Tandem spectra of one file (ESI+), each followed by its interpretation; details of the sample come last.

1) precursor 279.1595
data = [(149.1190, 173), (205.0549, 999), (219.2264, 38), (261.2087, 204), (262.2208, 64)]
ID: The ion is C16H23O4+. This scan alone may not settle the call. Some main peaks are unassigned, so the spectrum may be mixed. Eluted at 447 s.

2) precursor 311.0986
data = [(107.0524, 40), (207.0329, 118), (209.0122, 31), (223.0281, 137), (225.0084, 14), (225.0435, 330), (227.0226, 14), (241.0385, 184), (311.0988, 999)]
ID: Reads as siloxane background ion. Eluted at 491 s.

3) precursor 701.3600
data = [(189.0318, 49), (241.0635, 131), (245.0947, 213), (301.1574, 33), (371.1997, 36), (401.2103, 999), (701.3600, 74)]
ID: Ion formula probably C35H59O10P2+. Eluted at 504 s.
Peak formulas, by exact mass: 701.3600 C35H59O10P2+ precursor; 401.2103 C20H34O6P+; 245.0947 C11H18O4P+; 241.0635 C11H14O4P+; 189.0318 C7H10O4P+

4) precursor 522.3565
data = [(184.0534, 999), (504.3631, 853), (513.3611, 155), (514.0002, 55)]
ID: Ion formula probably C26H53NO7P+. Some main peaks are unassigned, so the spectrum may be mixed. Eluted at 449 s.

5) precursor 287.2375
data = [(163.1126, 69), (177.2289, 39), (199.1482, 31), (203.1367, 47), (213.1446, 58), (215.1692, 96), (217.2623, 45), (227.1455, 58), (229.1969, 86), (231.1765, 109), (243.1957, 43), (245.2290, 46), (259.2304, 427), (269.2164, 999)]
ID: The ion is C20H31O+. This ion alone may not settle the call. Some main peaks are unassigned, so the spectrum may be mixed. Eluted at 451 s.

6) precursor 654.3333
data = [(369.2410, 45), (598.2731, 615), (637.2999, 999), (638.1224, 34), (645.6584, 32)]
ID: Ion formula probably C33H54NO8P2+. This scan alone may not settle the call. Eluted at 482 s.

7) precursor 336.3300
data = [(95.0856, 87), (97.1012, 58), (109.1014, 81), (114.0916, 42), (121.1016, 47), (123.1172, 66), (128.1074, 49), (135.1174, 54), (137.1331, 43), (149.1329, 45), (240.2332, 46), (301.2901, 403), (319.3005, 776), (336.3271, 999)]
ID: Small ions: 135.1174 C10H15+, 128.1074 C7H14NO+, 123.1172 C9H15+, 121.1016 C9H13+, 114.0916 C6H12NO+, 109.1014 C8H13+, 97.1012 C7H13+, 95.0856 C7H11+. Eluted at 454 s.

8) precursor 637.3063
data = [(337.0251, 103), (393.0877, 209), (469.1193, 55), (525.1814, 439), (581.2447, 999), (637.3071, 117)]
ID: Losses from the precursor: C4H8 to 581.2447. Tentative formulas, best first: C29H49O15+, score 0.53. Top candidate: [M+H]+ of C29H48O15. Under C29H49O15+: fragment formulas: 581.2447 C25H41O15+, 525.1814 C21H33O15+, 469.1193 C17H25O15+, 393.0877 C11H21O15+, 337.0251 C7H13O15+. Eluted at 494 s.

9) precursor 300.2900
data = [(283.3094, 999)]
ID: The ion is C18H38NO2+. Some main peaks are unassigned, so the spectrum may be mixed. Eluted at 521 s.

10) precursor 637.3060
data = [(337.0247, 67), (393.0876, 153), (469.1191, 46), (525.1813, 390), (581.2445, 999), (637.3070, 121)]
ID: Ion formula probably C33H51O8P2+. This ion alone may not settle the call. Eluted at 471 s.
Peak formulas, by exact mass: 637.3070 C33H51O8P2+ precursor; 581.2445 C29H43O8P2+; 525.1813 C25H35O8P2+; 469.1191 C21H27O8P2+; 393.0876 C15H23O8P2+; 337.0247 C11H15O8P2+

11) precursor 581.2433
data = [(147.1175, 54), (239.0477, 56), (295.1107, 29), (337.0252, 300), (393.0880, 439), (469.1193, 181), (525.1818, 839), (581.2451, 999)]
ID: Losses from the precursor: C4H8 to 525.1818. Small ions: 147.1175 C11H15+. Tentative formulas, best first: C29H43O8P2+, score 0.22. Eluted at 476 s.

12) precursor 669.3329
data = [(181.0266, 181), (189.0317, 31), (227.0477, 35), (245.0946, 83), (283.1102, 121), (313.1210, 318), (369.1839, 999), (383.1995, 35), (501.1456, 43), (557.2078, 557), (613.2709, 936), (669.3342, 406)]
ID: Losses from the precursor: C4H8 to 613.2709. Tentative formulas, best first: C34H55O9P2+, score 0.21. Eluted at 520 s.

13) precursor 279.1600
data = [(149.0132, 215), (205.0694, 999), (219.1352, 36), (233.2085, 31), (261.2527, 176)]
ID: The ion is C16H23O4+. This scan alone may not settle the call. Some main peaks are unassigned, so the spectrum may be mixed. Eluted at 498 s.

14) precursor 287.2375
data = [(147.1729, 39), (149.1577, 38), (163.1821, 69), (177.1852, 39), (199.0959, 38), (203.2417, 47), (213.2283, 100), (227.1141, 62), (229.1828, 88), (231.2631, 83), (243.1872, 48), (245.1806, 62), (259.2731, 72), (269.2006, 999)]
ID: Ion formula probably C20H31O+. This scan alone may not settle the call. Eluted at 514 s.

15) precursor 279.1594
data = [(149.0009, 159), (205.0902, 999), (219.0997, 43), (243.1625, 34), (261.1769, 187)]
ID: Ion formula probably C16H23O4+. Some main peaks are unassigned, so the spectrum may be mixed. Eluted at 519 s.

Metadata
Mass spectrometer: LTQ Velos ETD
This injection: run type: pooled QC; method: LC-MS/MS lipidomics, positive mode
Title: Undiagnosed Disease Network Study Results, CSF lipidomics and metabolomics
